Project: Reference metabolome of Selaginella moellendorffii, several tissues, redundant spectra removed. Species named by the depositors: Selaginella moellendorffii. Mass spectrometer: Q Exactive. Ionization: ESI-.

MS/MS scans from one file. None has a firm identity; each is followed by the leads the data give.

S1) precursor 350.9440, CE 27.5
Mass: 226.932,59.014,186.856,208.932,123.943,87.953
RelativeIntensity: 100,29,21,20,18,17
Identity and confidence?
Reads as inorganic or metal-containing ion. (p = 0.65)

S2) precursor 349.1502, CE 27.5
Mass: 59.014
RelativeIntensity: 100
label: C2H3O2-
Which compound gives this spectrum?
C15H25O9-; most likely C15H26O9 as [M-H]-. No structure assigned. (p = 0.72)

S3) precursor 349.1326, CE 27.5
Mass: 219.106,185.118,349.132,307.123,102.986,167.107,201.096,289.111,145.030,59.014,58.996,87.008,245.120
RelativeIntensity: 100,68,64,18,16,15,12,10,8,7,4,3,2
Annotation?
Neutral losses: C2H2O to 307.123, C2H4O2 to 289.111. Tentative formulas, best first: C15H25O7S- (77% of fragment height). Under C15H25O7S-: fragment formulas: 307.123 C13H23O6S-, 289.111 C13H21O5S-, 219.106 C10H19O3S-, 201.096 C10H17O2S-, 185.118 C10H17O3-, 167.107 C10H15O2-, 145.030 C9H5O2-, 102.986 C3H3O2S-, 59.014 C2H3O2-.

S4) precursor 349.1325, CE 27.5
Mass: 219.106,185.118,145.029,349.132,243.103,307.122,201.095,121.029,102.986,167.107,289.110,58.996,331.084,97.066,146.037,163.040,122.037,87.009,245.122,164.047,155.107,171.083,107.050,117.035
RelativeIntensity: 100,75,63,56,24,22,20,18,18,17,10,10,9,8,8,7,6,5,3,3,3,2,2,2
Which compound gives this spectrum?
Neutral losses: C2H2O to 307.122. Fragments with one fitting formula: 97.066 C6H9O-. Tentative formulas, best first: C15H25O7S- (83% of fragment height).

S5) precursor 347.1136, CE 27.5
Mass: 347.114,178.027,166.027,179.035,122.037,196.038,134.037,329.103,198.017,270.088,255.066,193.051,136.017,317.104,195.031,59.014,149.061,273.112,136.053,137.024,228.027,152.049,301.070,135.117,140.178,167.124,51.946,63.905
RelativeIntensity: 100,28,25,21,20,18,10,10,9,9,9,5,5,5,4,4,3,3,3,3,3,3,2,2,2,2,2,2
label: C18H19O7- (precursor),C9H6O4-•,C8H6O4-•,C9H7O4-,C7H6O2-•,C9H8O5-•,C8H6O2-•,C18H17O6- (H2O lost),C8H6O6-•,-,C15H11O4- (C3H8O3 lost),C10H9O4-,C7H4O3-•,C17H17O6- (CH2O lost),C9H7O5-,C2H3O2-,C9H9O2-,-,-,C7H5O3-,-,-,-,-,-,-,-,-
Which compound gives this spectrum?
[M-H]- of C18H20O7; a weak lead is COc1cc(CC(CO)c2cc(C(=O)O)cc(OC)c2O)ccc1O or something close to it. Class: Stilbenes. (p = 0.51).
Chance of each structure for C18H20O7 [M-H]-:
COc1cc(CC(CO)c2cc(C(=O)O)cc(OC)c2O)ccc1O: 35%
other: 65%

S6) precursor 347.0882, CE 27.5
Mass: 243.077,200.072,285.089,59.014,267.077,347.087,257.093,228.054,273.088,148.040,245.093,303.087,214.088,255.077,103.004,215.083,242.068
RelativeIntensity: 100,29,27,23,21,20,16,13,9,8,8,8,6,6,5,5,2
label: C13H11N2O3-,C12H10NO2-,C15H13N2O4- (CH2O3 lost),C2H3O2-,C15H11N2O3- (CH4O4 lost),C16H15N2O7- (precursor),C14H13N2O3- (C2H2O4 lost),C12H8N2O3-•,C14H13N2O4- (C2H2O3 lost),C8H6NO2-,C13H13N2O3-,-,C13H12NO2-,C14H11N2O3- (C2H4O4 lost),C3H3O4-,C12H11N2O2-,-
Which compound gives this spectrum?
Tentative composition C16H15N2O7-. (p = 0.51)

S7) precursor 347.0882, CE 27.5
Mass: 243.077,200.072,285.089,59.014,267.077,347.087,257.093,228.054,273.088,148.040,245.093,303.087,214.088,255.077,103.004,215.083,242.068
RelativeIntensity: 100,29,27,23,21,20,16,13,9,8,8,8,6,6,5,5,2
label: C13H11N2O3-,C12H10NO2-,C15H13N2O4- (CH2O3 lost),C2H3O2-,C15H11N2O3- (CH4O4 lost),C16H15N2O7- (precursor),C14H13N2O3- (C2H2O4 lost),C12H8N2O3-•,C14H13N2O4- (C2H2O3 lost),C8H6NO2-,C13H13N2O3-,-,C13H12NO2-,C14H11N2O3- (C2H4O4 lost),C3H3O4-,C12H11N2O2-,-
Annotation?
Tentative composition C16H15N2O7-. (p = 0.51)

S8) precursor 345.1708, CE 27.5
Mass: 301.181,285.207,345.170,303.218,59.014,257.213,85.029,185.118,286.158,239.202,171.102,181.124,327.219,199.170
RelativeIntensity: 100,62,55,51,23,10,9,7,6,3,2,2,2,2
label: C19H25O3- (CO2 lost),-,C20H25O5- (precursor),-,C2H3O2-,-,C4H5O2-,C10H17O3-,-,-,-,-,-,-
Which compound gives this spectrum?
C20H25O5-; most likely C20H26O5 as [M-H]-. No structure assigned. (p = 0.88)
